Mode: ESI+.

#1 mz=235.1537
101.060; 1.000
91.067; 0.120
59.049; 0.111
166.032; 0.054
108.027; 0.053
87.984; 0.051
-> Ion C11H23O5+, likely [M+H]+ of C11H22O5; structure open. Estimated probability 0.81. It comes off at 283 s.

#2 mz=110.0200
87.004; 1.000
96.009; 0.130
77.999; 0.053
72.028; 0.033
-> Reads as magnesium adduct ion (MgC2H4N3O+). Estimated probability 0.92. It comes off at 387 s.

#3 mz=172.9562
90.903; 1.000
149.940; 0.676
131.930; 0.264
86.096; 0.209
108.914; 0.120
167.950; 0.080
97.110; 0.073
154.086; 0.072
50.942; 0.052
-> Reads as inorganic or metal-containing ion. Estimated probability 0.80. It comes off at 398 s.

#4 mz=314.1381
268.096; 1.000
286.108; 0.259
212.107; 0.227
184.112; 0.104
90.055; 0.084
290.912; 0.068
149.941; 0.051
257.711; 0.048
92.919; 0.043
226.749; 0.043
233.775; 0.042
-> Mass differences fit C2H4 to 286.108, C2H6O to 268.096. Likely Coumarin 314, CCOC(=O)c1cc2cc3c4c(c2oc1=O)CCCN4CCC3 (C18H19NO4, [M+H]+). Estimated probability 0.89. It comes off at 434 s.
Chance of each structure for C18H19NO4 [M+H]+: Coumarin 314, CCOC(=O)c1cc2cc3c4c(c2oc1=O)CCCN4CCC3, p=0.89; other, p=0.11

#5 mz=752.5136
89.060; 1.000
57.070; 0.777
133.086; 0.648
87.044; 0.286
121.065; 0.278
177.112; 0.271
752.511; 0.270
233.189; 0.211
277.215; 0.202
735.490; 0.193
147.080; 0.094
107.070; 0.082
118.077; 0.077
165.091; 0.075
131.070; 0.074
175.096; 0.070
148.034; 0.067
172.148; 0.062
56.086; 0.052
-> Likely CC(C)(C)CC(C)(C)c1ccc(OCCOCCOCCOCCOCCOCCOCCOCCOCCOCCOCCOCCO)cc1 (C38H70O13, [M+NH4]+). Class: Benzene and substituted derivatives. Estimated probability 0.74. It comes off at 452 s.
Chance of each structure for C38H70O13 [M+NH4]+: CC(C)(C)CC(C)(C)c1ccc(OCCOCCOCCOCCOCCOCCOCCOCCOCCOCCOCCOCCO)cc1, p=0.74; CCCCCCCCc1ccc(OCCOCCOCCOCCOCCOCCOCCOCCOCCOCCOCCOCCO)cc1, p=0.04; other, p=0.22

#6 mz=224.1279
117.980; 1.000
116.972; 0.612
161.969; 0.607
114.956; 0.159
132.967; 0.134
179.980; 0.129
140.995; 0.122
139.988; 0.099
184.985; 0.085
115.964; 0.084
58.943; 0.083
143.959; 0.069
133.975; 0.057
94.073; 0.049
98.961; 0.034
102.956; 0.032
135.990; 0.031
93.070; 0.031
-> Reads as inorganic or metal-containing ion. Estimated probability 0.80. It comes off at 464 s.

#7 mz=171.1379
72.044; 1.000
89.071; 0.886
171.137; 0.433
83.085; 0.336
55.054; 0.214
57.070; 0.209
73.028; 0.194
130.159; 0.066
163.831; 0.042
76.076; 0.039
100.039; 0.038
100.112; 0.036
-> Ion C10H19O2+, likely [M+H]+ of C10H18O2; structure open. It comes off at 479 s.

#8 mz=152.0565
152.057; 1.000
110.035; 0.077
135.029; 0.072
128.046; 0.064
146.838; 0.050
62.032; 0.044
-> Mass differences fit NH3 to 135.029. Ion formula C5H6N5O+; adduct and structure open. It comes off at 544 s.

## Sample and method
Mass spectrometer: Q Exactive
Run type: blank
Data set: BAAT knockout mouse metabolome
